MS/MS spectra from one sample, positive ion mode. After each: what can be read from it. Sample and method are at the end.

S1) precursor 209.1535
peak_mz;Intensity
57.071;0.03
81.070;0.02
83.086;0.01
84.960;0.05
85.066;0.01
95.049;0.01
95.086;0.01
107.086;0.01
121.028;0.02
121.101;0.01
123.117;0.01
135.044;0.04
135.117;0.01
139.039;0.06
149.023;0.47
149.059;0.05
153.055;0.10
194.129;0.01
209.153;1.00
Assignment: Ion formula C13H21O2+; adduct and structure open. Another ion of the same compound would help confirm this. Observed at 150 s.

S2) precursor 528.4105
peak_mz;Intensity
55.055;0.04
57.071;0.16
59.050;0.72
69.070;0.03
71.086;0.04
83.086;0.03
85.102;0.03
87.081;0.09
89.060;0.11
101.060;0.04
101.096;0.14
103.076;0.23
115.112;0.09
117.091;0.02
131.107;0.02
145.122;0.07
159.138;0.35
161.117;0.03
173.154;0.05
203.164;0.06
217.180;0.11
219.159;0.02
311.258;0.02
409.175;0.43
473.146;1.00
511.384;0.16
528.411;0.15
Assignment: Likely formula C26H54O9 ([M+NH4]+, ion C26H58NO9+). Class: Organooxygen compounds. Observed at 149 s.
Peaks: 57.071 C4H9+ | 59.050 C3H7O+ | 87.081 C5H11O+ | 89.060 C4H9O2+ | 101.096 C6H13O+ | 103.076 C5H11O2+ | 115.112 C7H15O+ | 145.122 C8H17O2+ | 159.138 C9H19O2+ | 173.154 C10H21O2+ | 203.164 C11H23O3+ | 217.180 C12H25O3+ | 511.384 C26H55O9+ (loss of NH3) | 528.411 C26H58NO9+ precursor

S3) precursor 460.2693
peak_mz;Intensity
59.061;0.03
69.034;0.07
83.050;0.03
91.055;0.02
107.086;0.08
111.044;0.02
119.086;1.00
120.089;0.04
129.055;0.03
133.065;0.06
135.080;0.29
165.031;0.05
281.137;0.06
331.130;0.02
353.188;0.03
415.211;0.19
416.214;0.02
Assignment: Likely formula C26H34O6 ([M+NH4]+, ion C26H38NO6+). A better scan would help confirm this. Observed at 147 s.
Peaks: 69.034 C4H5O+ | 107.086 C8H11+ | 119.086 C9H11+ | 133.065 C9H9O+ | 135.080 C9H11O+

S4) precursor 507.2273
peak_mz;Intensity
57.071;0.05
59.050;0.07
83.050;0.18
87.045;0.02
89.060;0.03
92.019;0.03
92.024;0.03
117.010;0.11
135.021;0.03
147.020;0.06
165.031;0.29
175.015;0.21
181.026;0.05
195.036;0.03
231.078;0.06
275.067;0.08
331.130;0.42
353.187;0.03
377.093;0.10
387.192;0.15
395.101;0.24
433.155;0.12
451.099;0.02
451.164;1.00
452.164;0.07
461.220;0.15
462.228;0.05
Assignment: Low-mass fragments fit 83.050 C5H7O+, 59.050 C3H7O+. Observed at 149 s.

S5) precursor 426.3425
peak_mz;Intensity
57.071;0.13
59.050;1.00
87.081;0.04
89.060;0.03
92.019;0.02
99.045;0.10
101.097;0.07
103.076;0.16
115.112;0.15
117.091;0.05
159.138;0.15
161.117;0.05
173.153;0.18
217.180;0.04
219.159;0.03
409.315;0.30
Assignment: Likely formula C21H44O7 ([M+NH4]+, ion C21H48NO7+). Class: Organooxygen compounds. Observed at 148 s.
Peaks: 57.071 C4H9+ | 59.050 C3H7O+ | 99.045 C5H7O2+ | 101.097 C6H13O+ | 103.076 C5H11O2+ | 115.112 C7H15O+ | 117.091 C6H13O2+ | 159.138 C9H19O2+ | 161.117 C8H17O3+ | 173.153 C10H21O2+ | 217.180 C12H25O3+

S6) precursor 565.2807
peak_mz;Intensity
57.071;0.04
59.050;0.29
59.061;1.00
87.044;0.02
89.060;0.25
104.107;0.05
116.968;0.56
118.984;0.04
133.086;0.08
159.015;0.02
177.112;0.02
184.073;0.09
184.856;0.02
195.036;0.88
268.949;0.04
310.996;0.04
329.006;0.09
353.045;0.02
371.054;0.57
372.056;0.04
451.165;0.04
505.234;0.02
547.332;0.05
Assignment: Low-mass fragments fit 104.107 C5H14NO+, 89.060 C4H9O2+. Often a marker: 89.060 (polyethylene glycol unit); isomers are possible. Observed at 153 s.

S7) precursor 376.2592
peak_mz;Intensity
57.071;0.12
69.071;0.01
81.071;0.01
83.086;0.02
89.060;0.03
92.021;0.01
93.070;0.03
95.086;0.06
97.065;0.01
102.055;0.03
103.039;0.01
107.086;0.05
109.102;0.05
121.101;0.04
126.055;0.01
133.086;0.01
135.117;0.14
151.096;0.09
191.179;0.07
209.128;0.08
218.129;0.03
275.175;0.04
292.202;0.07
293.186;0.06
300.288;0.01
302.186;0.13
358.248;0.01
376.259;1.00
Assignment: [M+H]+ of C21H33N3O3; a weak lead is CC(C)(C)C(=O)Nc1cc(NC(=O)C(C)(C)C)cc(NC(=O)C(C)(C)C)c1 or something close to it. Observed at 149 s.
Peaks: 57.071 C4H9+ | 69.071 C5H9+ | 81.071 C6H9+ | 83.086 C6H11+ | 93.070 C7H9+ | 95.086 C7H11+ | 97.065 C6H9O+ | 102.055 C4H8NO2+ | 103.039 C4H7O3+ | 107.086 C8H11+ | 109.102 C8H13+ | 121.101 C9H13+ | 126.055 C6H8NO2+ | 135.117 C10H15+ | 191.179 C14H23+ | 218.129 C12H16N3O+ | 292.202 C16H26N3O2+ (loss of C5H8O) | 302.186 C17H24N3O2+ (loss of C4H10O) | 376.259 C21H34N3O3+ precursor
Candidates for C21H33N3O3 [M+H]+, with the chance of each: CC(C)(C)C(=O)Nc1cc(NC(=O)C(C)(C)C)cc(NC(=O)C(C)(C)C)c1, p=40% | CC(C)(C)C(=O)Nc1ccc(NC(=O)C(C)(C)C)c(NC(=O)C(C)(C)C)c1, p=5% | N-[3,5-bis(2-methylbutanoylamino)phenyl]-2-methylbutanamide, CCC(C)C(=O)Nc1cc(NC(=O)C(C)CC)cc(NC(=O)C(C)CC)c1, p=4% | CC(C)CC(=O)Nc1cc(NC(=O)C(C)(C)C)cc(NC(=O)C(C)(C)C)c1, p=4% | none of these, p=47%

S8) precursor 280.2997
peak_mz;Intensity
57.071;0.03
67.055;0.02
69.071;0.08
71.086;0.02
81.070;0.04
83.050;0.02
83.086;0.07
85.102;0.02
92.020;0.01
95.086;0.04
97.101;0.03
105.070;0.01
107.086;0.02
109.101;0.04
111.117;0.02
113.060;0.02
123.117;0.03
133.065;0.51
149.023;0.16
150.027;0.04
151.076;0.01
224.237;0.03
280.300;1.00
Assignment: Low-mass fragments fit 109.101 C8H13+, 97.101 C7H13+, 95.086 C7H11+, 83.086 C6H11+, 81.070 C6H9+, 69.071 C5H9+. Observed at 151 s.

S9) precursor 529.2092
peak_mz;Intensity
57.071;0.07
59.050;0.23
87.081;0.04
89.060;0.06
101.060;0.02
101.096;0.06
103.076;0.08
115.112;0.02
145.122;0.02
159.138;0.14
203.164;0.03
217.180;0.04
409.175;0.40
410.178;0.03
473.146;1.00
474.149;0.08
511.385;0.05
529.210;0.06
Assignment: Low-mass fragments fit 103.076 C5H11O2+, 101.096 C6H13O+, 89.060 C4H9O2+. Observed at 148 s.

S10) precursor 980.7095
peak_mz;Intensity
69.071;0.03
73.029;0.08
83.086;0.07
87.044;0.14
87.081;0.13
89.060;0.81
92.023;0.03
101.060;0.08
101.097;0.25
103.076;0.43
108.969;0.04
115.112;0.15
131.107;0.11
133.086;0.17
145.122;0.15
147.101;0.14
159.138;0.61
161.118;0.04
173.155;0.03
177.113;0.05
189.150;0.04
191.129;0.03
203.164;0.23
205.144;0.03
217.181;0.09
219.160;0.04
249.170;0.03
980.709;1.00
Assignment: Low-mass fragments fit 161.118 C8H17O3+, 133.086 C6H13O3+, 131.107 C7H15O2+, 115.112 C7H15O+, 103.076 C5H11O2+, 101.097 C6H13O+, 101.060 C5H9O2+, 89.060 C4H9O2+, 87.081 C5H11O+, 87.044 C4H7O2+, 83.086 C6H11+, 73.029 C3H5O2+. Often a marker: 133.086 (polyethylene glycol unit), 89.060 (polyethylene glycol unit); isomers are possible. Observed at 152 s.

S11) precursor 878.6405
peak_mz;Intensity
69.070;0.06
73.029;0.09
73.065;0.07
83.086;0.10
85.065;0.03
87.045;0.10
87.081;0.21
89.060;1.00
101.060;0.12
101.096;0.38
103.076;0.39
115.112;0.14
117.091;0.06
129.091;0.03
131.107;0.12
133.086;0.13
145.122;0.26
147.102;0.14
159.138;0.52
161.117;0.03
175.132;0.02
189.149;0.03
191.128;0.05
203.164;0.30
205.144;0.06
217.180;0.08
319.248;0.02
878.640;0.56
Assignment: Low-mass fragments fit 147.102 C7H15O3+, 133.086 C6H13O3+, 115.112 C7H15O+, 103.076 C5H11O2+, 101.096 C6H13O+, 101.060 C5H9O2+, 89.060 C4H9O2+, 87.081 C5H11O+, 87.045 C4H7O2+, 83.086 C6H11+, 73.065 C4H9O+, 73.029 C3H5O2+, 69.070 C5H9+. Often a marker: 89.060 (polyethylene glycol unit); isomers are possible. Observed at 149 s.

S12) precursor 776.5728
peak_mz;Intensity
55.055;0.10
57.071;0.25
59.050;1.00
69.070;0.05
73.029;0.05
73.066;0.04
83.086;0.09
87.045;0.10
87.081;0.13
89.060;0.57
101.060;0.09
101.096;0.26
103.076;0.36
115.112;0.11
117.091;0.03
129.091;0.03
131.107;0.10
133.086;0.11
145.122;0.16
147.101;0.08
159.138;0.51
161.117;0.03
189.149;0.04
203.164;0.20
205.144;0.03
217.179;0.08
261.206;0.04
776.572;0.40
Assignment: Likely formula C38H78O14 ([M+NH4]+, ion C38H82NO14+). Observed at 148 s.
Peaks: 55.055 C4H7+ | 57.071 C4H9+ | 59.050 C3H7O+ | 69.070 C5H9+ | 73.029 C3H5O2+ | 83.086 C6H11+ | 87.045 C4H7O2+ | 87.081 C5H11O+ | 89.060 C4H9O2+ | 101.060 C5H9O2+ | 101.096 C6H13O+ | 103.076 C5H11O2+ | 115.112 C7H15O+ | 131.107 C7H15O2+ | 133.086 C6H13O3+ | 145.122 C8H17O2+ | 147.101 C7H15O3+ | 159.138 C9H19O2+ | 189.149 C10H21O3+ | 203.164 C11H23O3+ | 776.572 C38H82NO14+ precursor

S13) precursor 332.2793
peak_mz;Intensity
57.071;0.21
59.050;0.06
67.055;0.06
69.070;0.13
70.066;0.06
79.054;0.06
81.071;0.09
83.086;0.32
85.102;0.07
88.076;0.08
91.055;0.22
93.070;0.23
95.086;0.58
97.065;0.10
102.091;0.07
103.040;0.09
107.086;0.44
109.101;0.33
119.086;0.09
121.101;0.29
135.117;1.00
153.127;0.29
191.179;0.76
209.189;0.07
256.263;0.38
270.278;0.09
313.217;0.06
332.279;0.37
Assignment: Likely formula C18H34O4 ([M+NH4]+, ion C18H38NO4+). Observed at 152 s.
Peaks: 57.071 C4H9+ | 59.050 C3H7O+ | 67.055 C5H7+ | 69.070 C5H9+ | 79.054 C6H7+ | 81.071 C6H9+ | 83.086 C6H11+ | 85.102 C6H13+ | 91.055 C7H7+ | 93.070 C7H9+ | 95.086 C7H11+ | 97.065 C6H9O+ | 103.040 C4H7O3+ | 107.086 C8H11+ | 109.101 C8H13+ | 119.086 C9H11+ | 121.101 C9H13+ | 135.117 C10H15+ | 153.127 C10H17O+ | 332.279 C18H38NO4+ precursor
Candidates for C18H34O4 [M+NH4]+, with the chance of each: CC(C)CC(C)(C#CC(C)(CC(C)C)OCCO)OCCO, p=29% | none of these, p=71%

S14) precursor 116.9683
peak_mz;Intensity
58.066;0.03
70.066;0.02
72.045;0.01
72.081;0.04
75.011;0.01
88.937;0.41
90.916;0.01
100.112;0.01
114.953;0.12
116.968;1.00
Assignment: Likely inorganic or metal-containing ion. Observed at 150 s.

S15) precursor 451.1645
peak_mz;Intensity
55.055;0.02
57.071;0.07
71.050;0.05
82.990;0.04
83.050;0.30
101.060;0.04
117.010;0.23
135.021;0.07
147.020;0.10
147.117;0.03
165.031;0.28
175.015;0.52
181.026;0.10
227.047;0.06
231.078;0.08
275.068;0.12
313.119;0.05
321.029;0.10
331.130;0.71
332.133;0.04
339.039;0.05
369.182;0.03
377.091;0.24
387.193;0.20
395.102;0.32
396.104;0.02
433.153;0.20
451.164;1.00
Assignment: Best ion formula, uncertain: C19H33O8P2+. Observed at 147 s.

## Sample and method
Source: Homo sapiens
Instrument: Q-Exactive MS
Study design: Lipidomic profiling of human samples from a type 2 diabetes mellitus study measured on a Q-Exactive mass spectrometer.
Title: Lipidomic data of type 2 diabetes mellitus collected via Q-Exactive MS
Keywords: metabolomics
